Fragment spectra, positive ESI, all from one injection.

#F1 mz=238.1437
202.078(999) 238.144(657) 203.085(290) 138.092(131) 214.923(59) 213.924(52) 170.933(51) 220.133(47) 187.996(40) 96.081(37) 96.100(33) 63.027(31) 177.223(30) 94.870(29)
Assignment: Composition C13H20NO3+; not identified further. This scan alone may not settle the call. Much of the strong signal is not assigned to this ion. RT 210 s.

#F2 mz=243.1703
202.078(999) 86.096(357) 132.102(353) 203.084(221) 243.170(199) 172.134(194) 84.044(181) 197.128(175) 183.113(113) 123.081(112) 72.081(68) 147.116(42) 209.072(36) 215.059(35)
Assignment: Ion C12H23N2O3+, likely [M+H]+ of C12H22N2O3; structure open. This scan alone may not settle the call. Confidence 0.91. RT 211 s.
Peak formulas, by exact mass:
- m/z 243.170 C12H23N2O3+ precursor
- m/z 197.128 C10H17N2O2+ (loss of C2H6O)
- m/z 183.113 C9H15N2O2+ (loss of C3H8O)
- m/z 172.134 C9H18NO2+ (loss of C3H5NO)
- m/z 147.116 C11H15+ (loss of CH8N2O3)
- m/z 132.102 C6H14NO2+ (loss of C6H9NO)
- m/z 123.081 C8H11O+ (loss of C4H12N2O2)
- m/z 86.096 C5H12N+ (loss of C7H11NO3)
- m/z 84.044 C4H6NO+ (loss of C8H17NO2)
- m/z 72.081 C4H10N+ (loss of C8H13NO3)

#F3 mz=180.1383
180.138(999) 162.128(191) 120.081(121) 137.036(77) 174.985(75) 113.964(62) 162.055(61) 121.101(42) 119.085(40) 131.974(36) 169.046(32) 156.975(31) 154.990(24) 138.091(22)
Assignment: Composition C11H18NO+; not identified further. RT 215 s.

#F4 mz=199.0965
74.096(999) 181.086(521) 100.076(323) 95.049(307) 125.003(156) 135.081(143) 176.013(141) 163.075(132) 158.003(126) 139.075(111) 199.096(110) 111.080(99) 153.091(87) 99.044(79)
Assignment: Ion C10H15O4+, likely [M+H]+ of C10H14O4; structure open. RT 215 s.

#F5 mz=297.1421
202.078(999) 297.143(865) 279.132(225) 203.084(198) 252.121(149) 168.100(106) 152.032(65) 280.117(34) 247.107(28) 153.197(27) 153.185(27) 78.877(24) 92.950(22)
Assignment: Ion C12H22N2NaO5+, likely [M+Na]+ of C12H22N2O5; structure open. RT 219 s.

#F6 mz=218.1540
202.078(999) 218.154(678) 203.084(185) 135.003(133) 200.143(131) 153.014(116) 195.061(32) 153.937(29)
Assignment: Tentative composition C14H20NO+. Another ion of the same compound would help confirm this. Much of the strong signal is not assigned to this ion. RT 219 s.

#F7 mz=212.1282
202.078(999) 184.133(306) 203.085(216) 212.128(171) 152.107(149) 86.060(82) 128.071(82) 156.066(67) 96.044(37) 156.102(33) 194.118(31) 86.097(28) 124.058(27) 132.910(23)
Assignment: Tentative composition C11H18NO3+. Much of the strong signal is not assigned to this ion. RT 219 s.

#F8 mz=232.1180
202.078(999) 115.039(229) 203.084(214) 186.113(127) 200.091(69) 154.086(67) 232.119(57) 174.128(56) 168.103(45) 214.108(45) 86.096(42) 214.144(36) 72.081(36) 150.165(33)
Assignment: Tentative composition C10H18NO5+. This spectrum alone may not be enough to confirm it. Much of the strong signal is not assigned to this ion. RT 220 s.

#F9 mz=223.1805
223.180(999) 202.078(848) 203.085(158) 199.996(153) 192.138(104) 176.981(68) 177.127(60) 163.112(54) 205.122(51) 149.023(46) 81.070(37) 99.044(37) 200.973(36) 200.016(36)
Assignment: Precursor loses CH5N to 192.138. Fragments with one fitting formula: 163.112 C11H15O+. No formula scored well. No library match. RT 221 s.

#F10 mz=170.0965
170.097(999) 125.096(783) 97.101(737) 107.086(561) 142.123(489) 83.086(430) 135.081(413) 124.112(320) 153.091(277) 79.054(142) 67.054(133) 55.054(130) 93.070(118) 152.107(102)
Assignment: Tentative composition C12H12N+. This spectrum alone may not be enough to confirm it. RT 223 s.

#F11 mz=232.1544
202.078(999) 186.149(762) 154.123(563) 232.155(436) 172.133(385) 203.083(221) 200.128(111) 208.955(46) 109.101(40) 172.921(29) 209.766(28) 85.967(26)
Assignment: Composition C11H22NO4+; not identified further. Confidence 0.99. RT 223 s.
Peak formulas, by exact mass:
- m/z 232.155 C11H22NO4+ precursor
- m/z 200.128 C10H18NO3+ (loss of CH4O)
- m/z 186.149 C10H20NO2+ (loss of CH2O2)
- m/z 172.133 C9H18NO2+ (loss of C2H4O2)
- m/z 154.123 C9H16NO+ (loss of C2H6O3)
- m/z 109.101 C8H13+ (loss of C3H9NO4)

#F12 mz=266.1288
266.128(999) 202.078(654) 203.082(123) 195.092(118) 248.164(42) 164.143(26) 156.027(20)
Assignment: Ion C16H16N3O+, likely [M+H]+ of C16H15N3O; structure open. RT 225 s.

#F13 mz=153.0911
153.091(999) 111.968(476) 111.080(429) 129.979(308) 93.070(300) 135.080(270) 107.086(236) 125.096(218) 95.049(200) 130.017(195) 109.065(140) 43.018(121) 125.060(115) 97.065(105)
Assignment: Composition C9H13O2+; not identified further. Possibly formed in the source. Confidence 0.94. RT 225 s.
Peak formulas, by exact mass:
- m/z 153.091 C9H13O2+ precursor
- m/z 135.080 C9H11O+ (loss of H2O)
- m/z 125.096 C8H13O+ (loss of CO)
- m/z 125.060 C7H9O2+ (loss of C2H4)
- m/z 111.080 C7H11O+ (loss of C2H2O)
- m/z 109.065 C7H9O+ (loss of C2H4O)
- m/z 107.086 C8H11+ (loss of CH2O2)
- m/z 97.065 C6H9O+ (loss of C3H4O)
- m/z 95.049 C6H7O+ (loss of C3H6O)
- m/z 93.070 C7H9+ (loss of C2H4O2)
- m/z 43.018 C2H3O+ (loss of C7H10O)

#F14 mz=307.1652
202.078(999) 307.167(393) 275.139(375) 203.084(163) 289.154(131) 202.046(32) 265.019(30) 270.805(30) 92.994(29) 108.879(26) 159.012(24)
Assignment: Tentative composition C16H23N2O4+. Another ion of the same compound would help confirm this. Much of the strong signal is not assigned to this ion. RT 226 s.

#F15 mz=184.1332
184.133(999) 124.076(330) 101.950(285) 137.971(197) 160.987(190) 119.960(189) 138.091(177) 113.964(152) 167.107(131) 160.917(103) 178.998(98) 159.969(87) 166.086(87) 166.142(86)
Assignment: Composition C10H18NO2+; not identified further. RT 226 s.

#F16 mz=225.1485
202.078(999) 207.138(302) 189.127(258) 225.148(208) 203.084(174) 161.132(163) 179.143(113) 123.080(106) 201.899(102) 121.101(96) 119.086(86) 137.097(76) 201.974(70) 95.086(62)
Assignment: Ion C13H21O3+, likely [M+H]+ of C13H20O3; structure open. RT 227 s.

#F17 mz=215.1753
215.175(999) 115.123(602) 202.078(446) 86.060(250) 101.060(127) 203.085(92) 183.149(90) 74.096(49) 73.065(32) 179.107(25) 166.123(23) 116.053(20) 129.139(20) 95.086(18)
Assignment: Tentative composition C11H23N2O2+. This spectrum alone may not be enough to confirm it. Confidence 0.80. RT 229 s.
Peak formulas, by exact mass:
- m/z 215.175 C11H23N2O2+ precursor
- m/z 183.149 C10H19N2O+ (loss of CH4O)
- m/z 115.123 C6H15N2+ (loss of C5H8O2)
- m/z 101.060 C5H9O2+ (loss of C6H14N2)
- m/z 86.060 C4H8NO+ (loss of C7H15NO)
- m/z 74.096 C4H12N+ (loss of C7H11NO2)
- m/z 73.065 C4H9O+ (loss of C7H14N2O)

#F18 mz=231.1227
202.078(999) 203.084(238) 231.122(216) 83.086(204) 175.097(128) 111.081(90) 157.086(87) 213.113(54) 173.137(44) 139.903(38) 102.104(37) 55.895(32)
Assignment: Composition C11H19O5+; not identified further. Another ion of the same compound would help confirm this. Much of the strong signal is not assigned to this ion. RT 230 s.

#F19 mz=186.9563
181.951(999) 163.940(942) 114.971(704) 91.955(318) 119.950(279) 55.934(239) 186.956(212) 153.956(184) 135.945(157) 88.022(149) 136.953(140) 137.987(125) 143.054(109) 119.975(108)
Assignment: Reads as inorganic or metal-containing ion. Confidence 0.80. RT 231 s.

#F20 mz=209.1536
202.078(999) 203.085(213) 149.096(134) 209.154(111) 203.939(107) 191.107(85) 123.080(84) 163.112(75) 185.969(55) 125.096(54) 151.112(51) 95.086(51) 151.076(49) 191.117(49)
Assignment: Tentative composition C13H21O2+. This spectrum alone may not be enough to confirm it. RT 232 s.

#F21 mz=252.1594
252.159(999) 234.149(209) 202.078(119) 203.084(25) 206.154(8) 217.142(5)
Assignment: Ion C14H22NO3+, likely [M+H]+ of C14H21NO3; structure open. Confidence 0.79. RT 233 s.
Ranked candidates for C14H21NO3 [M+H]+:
- (2,3-dimethoxyphenyl)-piperidin-4-ylmethanol, COc1cccc(C(O)C2CCNCC2)c1OC, p=15%
- other, p=85%
Peak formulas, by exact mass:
- m/z 252.159 C14H22NO3+ precursor
- m/z 234.149 C14H20NO2+ (loss of H2O)

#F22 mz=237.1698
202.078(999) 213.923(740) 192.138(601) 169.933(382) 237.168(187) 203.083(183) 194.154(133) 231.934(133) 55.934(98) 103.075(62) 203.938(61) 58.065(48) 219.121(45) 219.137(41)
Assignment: Composition C11H25O5+; not identified further. This scan alone may not settle the call. Much of the strong signal is not assigned to this ion. RT 233 s.

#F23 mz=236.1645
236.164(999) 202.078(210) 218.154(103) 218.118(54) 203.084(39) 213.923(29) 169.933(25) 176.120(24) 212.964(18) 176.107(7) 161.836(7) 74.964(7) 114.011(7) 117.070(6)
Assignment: Ion C14H22NO2+, likely [M+H]+ of C14H21NO2; structure open. RT 233 s.

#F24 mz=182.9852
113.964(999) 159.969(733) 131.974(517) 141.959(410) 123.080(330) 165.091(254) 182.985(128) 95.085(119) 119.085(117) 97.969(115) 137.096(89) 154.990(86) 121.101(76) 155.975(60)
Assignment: Reads as inorganic or metal-containing ion. This scan alone may not settle the call. Confidence 0.78. RT 234 s.

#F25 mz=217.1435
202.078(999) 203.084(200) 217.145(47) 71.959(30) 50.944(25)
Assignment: Tentative composition C11H21O4+. Much of the strong signal is not assigned to this ion. RT 234 s.

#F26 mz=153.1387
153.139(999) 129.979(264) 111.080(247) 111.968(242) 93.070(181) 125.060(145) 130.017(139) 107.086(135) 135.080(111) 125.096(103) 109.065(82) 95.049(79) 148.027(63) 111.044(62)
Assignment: Composition C9H17N2+; not identified further. Another ion of the same compound would help confirm this. RT 236 s.

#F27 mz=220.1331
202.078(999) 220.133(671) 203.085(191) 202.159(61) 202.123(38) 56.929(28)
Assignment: Tentative composition C13H18NO2+. Another ion of the same compound would help confirm this. Much of the strong signal is not assigned to this ion. RT 236 s.

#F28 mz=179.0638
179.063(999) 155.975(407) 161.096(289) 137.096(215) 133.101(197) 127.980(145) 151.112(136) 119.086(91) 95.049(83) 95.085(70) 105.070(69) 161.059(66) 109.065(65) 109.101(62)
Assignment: Fragments with one fitting formula: 119.086 C9H11+, 105.070 C8H9+. No formula scored well. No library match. RT 237 s.

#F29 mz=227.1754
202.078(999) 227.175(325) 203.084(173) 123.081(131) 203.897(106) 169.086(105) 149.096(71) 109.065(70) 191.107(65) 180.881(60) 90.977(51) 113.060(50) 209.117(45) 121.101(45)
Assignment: Tentative composition C12H23N2O2+. Another ion of the same compound would help confirm this. Much of the strong signal is not assigned to this ion. RT 237 s.

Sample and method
Listed for the study as a whole: Synechococcus, environmental samples
Instrument: Orbitrap Exploris 480
Preparation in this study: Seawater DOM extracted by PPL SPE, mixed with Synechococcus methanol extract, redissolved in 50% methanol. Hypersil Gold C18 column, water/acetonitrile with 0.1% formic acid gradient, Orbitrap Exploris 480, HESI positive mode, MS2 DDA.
This injection: method: Pos mode, MS2, Orbitrap Exploris 480, C18; material: algal extract only
Title: DOM Interlab Ring Trial LCMS - Lab 26
Accession: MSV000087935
